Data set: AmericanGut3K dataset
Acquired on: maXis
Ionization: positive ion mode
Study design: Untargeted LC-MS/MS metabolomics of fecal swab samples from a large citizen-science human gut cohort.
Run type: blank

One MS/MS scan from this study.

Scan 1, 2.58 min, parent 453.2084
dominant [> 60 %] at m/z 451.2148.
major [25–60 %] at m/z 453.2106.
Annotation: Ion formula probably C18H38KO10+. This ion alone may not settle the call. Much of the strong signal is not assigned to this ion.
